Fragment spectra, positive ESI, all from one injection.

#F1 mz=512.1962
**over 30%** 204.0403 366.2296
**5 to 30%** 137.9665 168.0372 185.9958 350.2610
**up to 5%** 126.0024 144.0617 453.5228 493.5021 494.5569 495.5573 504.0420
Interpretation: The ion is C20H34NO14+. This scan alone may not settle the call. Observed at 46.8 min.

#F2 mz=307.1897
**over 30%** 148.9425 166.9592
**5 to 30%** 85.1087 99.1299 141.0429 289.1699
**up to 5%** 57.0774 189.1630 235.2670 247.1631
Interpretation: The ion is C18H27O4+. This scan alone may not settle the call. Much of the strong signal is not assigned to this ion. Observed at 46.3 min.

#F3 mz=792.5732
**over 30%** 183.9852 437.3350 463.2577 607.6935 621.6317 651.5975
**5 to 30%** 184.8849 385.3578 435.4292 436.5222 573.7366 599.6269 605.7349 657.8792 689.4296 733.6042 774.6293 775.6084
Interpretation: Ion formula probably C42H83NO10P+. Observed at 46.1 min.

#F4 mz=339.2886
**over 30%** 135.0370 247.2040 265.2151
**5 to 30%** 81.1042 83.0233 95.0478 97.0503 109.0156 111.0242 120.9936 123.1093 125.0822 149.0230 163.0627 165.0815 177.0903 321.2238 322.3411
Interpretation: Ion formula probably C21H39O3+. Much of the strong signal is not assigned to this ion. Observed at 46.9 min.

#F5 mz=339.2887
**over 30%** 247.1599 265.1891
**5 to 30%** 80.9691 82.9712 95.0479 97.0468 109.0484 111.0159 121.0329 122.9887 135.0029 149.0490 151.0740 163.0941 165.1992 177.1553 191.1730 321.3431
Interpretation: Ion formula probably C21H39O3+. This scan alone may not settle the call. Much of the strong signal is not assigned to this ion. Observed at 45.9 min.

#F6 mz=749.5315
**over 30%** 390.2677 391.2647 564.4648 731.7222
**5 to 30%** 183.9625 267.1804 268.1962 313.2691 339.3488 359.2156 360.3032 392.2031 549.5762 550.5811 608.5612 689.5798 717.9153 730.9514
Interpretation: Ion formula probably C40H78O10P+. Observed at 47.0 min.

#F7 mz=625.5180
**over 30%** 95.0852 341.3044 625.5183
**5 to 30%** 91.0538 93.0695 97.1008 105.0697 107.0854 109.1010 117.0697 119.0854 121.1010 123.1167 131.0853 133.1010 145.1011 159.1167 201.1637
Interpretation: Ion formula probably C41H69O4+. Observed at 47.2 min.
Fragment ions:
  625.5183 C41H69O4+ (precursor)
  341.3044 C21H41O3+
  201.1637 C15H21+
  159.1167 C12H15+
  145.1011 C11H13+
  133.1010 C10H13+
  131.0853 C10H11+
  123.1167 C9H15+
  121.1010 C9H13+
  119.0854 C9H11+
  117.0697 C9H9+
  109.1010 C8H13+
  107.0854 C8H11+
  105.0697 C8H9+
  97.1008 C7H13+
  95.0852 C7H11+
  93.0695 C7H9+
  91.0538 C7H7+

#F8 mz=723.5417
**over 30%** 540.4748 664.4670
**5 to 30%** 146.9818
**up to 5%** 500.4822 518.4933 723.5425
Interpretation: A weak lead: SM 34:2;O2, C39H77N2O6P, [M+Na]+. Observed at 46.0 min.
Fragment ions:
  723.5425 C39H77N2NaO6P+ (precursor)
  664.4670 C36H68NNaO6P+ (C3H9N lost)
  540.4748 C34H63NNaO2+
  146.9818 C2H5NaO4P+

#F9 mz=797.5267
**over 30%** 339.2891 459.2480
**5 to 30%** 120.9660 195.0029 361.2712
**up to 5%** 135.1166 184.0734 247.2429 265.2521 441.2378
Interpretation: Ion formula probably C42H79NaO10P+. Observed at 46.2 min.
Fragment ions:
  459.2480 C21H41NaO7P+
  361.2712 C21H38NaO3+
  339.2891 C21H39O3+
  195.0029 C3H9NaO6P+

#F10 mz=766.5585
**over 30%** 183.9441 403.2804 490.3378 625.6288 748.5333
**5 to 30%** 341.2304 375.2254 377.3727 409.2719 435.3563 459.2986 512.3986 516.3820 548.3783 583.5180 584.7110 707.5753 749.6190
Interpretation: Ion formula probably C40H81NO10P+. Much of the strong signal is not assigned to this ion. Observed at 47.1 min.

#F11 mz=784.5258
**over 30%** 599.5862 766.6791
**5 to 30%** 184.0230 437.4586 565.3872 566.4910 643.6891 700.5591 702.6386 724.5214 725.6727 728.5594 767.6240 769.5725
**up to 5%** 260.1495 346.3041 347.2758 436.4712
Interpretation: Ion formula probably C48H70N3O6+. Another ion of the same compound would help confirm this. Much of the strong signal is not assigned to this ion. Observed at 45.9 min.

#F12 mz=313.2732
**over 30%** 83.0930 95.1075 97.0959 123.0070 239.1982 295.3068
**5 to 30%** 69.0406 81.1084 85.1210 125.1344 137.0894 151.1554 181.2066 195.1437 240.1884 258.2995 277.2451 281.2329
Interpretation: Ion formula probably C19H37O3+. Much of the strong signal is not assigned to this ion. Observed at 47.0 min.

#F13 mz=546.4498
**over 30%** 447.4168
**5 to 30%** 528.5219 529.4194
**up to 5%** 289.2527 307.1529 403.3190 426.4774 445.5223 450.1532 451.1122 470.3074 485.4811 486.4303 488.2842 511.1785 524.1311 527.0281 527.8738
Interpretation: Ion formula probably C34H60NO4+. This scan alone may not settle the call. Observed at 46.2 min.

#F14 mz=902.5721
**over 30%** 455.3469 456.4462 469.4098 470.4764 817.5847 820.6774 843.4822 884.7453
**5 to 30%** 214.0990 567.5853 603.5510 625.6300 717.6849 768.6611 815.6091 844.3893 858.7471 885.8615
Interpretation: Ion formula probably C47H85NO13P+. Another ion of the same compound would help confirm this. Observed at 47.2 min.

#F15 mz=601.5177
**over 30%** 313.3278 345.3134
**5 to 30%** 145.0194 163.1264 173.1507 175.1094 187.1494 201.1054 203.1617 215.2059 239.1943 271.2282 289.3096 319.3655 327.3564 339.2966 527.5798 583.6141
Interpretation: Ion formula probably C39H69O4+. Observed at 46.7 min.

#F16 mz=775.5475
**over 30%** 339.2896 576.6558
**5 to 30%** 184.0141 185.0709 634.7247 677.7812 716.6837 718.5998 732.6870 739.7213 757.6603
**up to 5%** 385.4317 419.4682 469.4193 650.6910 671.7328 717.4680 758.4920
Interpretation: C42H80O10P+; most likely C42H79O10P as [M+H]+. No structure assigned. Observed at 46.3 min.
Fragment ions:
  717.4680 C38H70O10P+ (C4H10 lost)
  339.2896 C21H39O3+

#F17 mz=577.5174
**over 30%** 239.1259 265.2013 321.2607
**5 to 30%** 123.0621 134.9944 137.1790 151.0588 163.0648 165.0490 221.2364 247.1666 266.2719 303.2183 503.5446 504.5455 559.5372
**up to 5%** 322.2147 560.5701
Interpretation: The ion is C37H69O4+. This scan alone may not settle the call. Much of the strong signal is not assigned to this ion. Observed at 47.1 min.

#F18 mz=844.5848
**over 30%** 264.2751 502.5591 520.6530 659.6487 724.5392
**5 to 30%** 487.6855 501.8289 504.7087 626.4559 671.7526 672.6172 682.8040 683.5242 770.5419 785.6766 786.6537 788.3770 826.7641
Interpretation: Ion formula probably C49H83NO8P+. This scan alone may not settle the call. Observed at 45.9 min.

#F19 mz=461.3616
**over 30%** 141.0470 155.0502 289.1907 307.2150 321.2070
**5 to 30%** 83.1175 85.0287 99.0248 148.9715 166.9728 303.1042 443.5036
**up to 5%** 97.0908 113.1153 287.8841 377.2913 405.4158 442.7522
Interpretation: Ion formula probably C29H49O4+. This scan alone may not settle the call. Much of the strong signal is not assigned to this ion. Observed at 47.2 min.

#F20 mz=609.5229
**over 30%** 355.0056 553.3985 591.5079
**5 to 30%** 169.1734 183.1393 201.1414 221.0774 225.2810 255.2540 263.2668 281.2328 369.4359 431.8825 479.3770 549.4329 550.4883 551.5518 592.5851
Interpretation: Ion formula probably C41H69O3+. Another ion of the same compound would help confirm this. Much of the strong signal is not assigned to this ion. Observed at 47.0 min.

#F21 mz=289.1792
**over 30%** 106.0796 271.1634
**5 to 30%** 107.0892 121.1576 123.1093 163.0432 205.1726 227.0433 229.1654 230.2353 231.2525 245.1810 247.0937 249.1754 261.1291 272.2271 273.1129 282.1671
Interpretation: Ion formula probably C18H25O3+. This scan alone may not settle the call. Much of the strong signal is not assigned to this ion. Observed at 46.4 min.

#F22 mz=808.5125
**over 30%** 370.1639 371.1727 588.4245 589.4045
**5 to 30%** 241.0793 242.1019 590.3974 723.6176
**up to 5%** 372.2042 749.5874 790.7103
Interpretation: Ion formula probably C48H69N3NaO6+. The selected precursor is its M+2 isotope peak. Observed at 46.0 min.

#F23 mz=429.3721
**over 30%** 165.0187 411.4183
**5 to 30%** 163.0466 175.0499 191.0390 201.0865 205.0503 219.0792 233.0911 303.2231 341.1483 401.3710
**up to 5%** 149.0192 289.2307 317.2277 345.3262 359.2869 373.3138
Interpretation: The ion is C29H49O2+. This scan alone may not settle the call. Much of the strong signal is not assigned to this ion. Observed at 46.4 min.

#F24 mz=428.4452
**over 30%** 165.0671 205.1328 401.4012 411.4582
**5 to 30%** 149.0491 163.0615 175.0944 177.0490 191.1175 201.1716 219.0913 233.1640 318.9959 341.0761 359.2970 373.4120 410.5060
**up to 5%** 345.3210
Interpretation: Ion formula probably C27H58NO2+. This scan alone may not settle the call. Much of the strong signal is not assigned to this ion. Observed at 46.5 min.

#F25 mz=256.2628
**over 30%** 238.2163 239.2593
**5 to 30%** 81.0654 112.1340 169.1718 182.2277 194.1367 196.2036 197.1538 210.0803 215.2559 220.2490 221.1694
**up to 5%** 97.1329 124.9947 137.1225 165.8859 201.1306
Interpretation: Ion formula probably C16H34NO+. Much of the strong signal is not assigned to this ion. Observed at 46.8 min.

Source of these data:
Organism or sample type: Homo sapiens
Mass spectrometer: LTQ Orbitrap Velos
Study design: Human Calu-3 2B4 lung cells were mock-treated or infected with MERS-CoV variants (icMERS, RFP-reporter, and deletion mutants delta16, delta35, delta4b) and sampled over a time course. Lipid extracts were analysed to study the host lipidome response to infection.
Sample metadata: method: lipidomics, positive mode; material: Calu-3 2B4 cells; treatment: MERS-CoV expressing RFP infection; time: 12 hours
Study: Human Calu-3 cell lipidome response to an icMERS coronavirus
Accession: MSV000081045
